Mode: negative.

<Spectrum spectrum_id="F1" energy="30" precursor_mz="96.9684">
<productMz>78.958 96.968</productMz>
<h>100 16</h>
<ann>"O3P- (loss of H2O)" "precursor"</ann>
</Spectrum>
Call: Best ion formula, uncertain: H2O4P-. Possibly formed in the source. Estimated probability 0.89. Eluted at 9.7 min.

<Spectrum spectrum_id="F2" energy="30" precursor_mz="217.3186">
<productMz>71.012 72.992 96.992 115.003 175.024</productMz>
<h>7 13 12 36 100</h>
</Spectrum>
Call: No formula scored well. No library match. Eluted at 6.3 min.

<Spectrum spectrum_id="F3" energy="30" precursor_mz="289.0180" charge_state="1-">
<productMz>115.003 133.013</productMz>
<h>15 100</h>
<ann>"C4H3O4-" "C4H5O5-"</ann>
</Spectrum>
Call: Best ion formula, uncertain: C10H9O10-. Estimated probability 0.56. Eluted at 7.7 min.
Possible structures for C10H10O10 [M-H]- (probability): O=CCC1(O)CC(=O)OC(C(=O)O)CC(=O)OOC1=O, p=10% | 1,4,7,10,13-pentaoxacyclopentadecane-2,5,8,11,14-pentone, O=C1COC(=O)COC(=O)COC(=O)COC(=O)CO1, p=4% | something else, p=86%

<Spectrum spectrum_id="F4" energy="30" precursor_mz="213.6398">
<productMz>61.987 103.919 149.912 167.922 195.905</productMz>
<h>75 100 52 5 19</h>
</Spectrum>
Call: Reads as inorganic or metal-containing ion. Estimated probability 0.80. Eluted at 2.9 min.

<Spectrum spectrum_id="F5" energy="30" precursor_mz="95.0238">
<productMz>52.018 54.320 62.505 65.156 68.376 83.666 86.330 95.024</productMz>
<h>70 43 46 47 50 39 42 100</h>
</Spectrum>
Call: Best ion formula, uncertain: C4H3N2O-. This ion alone may not settle the call. Some main peaks are unassigned, so the spectrum may be mixed. Eluted at 8.6 min.

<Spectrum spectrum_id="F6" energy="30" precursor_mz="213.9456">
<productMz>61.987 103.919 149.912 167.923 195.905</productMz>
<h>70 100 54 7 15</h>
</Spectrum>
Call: Reads as inorganic or metal-containing ion. Estimated probability 0.65. Eluted at 3.0 min.

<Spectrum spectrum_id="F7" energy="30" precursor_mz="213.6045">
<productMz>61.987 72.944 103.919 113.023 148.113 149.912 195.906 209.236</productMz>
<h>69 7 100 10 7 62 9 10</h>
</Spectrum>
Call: Reads as inorganic or metal-containing ion. Estimated probability 0.65. The spectrum may be mixed. Eluted at 2.3 min.

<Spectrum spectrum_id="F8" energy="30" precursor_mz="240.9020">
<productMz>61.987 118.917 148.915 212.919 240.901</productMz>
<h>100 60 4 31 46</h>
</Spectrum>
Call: Reads as inorganic or metal-containing ion. Estimated probability 0.80. Eluted at 13.6 min.

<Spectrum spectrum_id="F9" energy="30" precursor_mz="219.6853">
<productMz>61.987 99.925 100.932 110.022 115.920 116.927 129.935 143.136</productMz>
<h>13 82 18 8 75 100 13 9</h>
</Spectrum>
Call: Reads as inorganic or metal-containing ion. Estimated probability 0.80. Eluted at 3.2 min.

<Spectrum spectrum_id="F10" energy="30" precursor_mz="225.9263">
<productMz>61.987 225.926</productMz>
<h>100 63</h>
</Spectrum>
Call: Reads as inorganic or metal-containing ion. A better scan would help confirm this. Estimated probability 0.78. Eluted at 10.6 min.

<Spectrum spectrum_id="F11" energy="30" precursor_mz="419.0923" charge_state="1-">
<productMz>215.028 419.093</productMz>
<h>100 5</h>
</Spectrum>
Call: Ranked ion formulas (unconfirmed): C15H19N2O12- (92% of fragment height). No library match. Eluted at 6.5 min.

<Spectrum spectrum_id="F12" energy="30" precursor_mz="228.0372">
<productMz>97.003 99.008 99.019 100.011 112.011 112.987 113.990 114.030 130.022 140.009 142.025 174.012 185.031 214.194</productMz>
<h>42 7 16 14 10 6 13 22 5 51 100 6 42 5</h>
<ann>"C3HN2O2-" "" "C3H3N2O2-" "" "" "" "" "C3H4N3O2-" "" "C4H2N3O3- (loss of C2H4N2O2)" "C4H4N3O3- (loss of C2H2N2O2)" "" "C5H5N4O4- (loss of HNCO)" ""</ann>
</Spectrum>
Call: Best ion formula, uncertain: C6H6N5O5-. Estimated probability 0.71. Eluted at 5.9 min.

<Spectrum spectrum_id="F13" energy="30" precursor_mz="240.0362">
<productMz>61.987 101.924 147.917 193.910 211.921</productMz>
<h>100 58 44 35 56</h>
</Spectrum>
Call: Reads as inorganic or metal-containing ion. Estimated probability 0.80. Eluted at 3.1 min.

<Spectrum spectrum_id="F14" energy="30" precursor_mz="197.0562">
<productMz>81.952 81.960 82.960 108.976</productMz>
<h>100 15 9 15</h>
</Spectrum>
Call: Reads as inorganic or metal-containing ion. Estimated probability 0.80. The spectrum may be mixed. Eluted at 6.2 min.

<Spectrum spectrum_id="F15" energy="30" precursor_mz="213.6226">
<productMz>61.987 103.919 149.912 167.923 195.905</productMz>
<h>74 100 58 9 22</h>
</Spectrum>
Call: Reads as inorganic or metal-containing ion. Estimated probability 0.80. Eluted at 3.4 min.

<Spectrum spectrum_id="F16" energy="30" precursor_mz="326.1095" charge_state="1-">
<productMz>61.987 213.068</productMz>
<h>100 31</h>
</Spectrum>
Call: No formula scored well. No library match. Eluted at 5.6 min.

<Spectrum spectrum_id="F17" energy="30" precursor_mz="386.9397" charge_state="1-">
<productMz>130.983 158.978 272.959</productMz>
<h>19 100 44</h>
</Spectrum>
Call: Reads as inorganic or metal-containing ion. Estimated probability 0.80. Eluted at 10.0 min.

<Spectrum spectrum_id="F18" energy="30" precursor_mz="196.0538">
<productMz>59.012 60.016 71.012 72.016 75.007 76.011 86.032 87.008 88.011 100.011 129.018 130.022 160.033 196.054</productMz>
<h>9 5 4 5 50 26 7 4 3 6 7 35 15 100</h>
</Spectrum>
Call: Ion formula C6H11O7-; adduct and structure open. The selected precursor is its M+1 isotope peak. Eluted at 9.5 min.

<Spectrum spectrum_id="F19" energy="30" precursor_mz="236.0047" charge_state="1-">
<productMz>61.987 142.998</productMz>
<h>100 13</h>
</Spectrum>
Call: By mass alone: 142.998 C5H3O5-. Ranked ion formulas (unconfirmed): C6H6NO9- (76% of fragment height); C7H10NO4S2- (85% of fragment height). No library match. Eluted at 7.6 min.

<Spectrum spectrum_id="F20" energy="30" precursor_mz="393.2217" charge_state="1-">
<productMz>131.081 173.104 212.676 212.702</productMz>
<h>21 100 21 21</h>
<ann>"C5H11N2O2-" "C6H13N4O2-" "" ""</ann>
</Spectrum>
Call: Ion formula C13H29N8O6-; adduct and structure open. This ion alone may not settle the call. Estimated probability 0.98. Eluted at 9.4 min.

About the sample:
Source: Arabidopsis thaliana
Acquired on: Thermo Q Exactive HF hybrid Orbitrap
Material: plant tissue
Method: HILIC amide, negative mode
Title: Arabidopsis Nit1 knockout metabolomics
Accession: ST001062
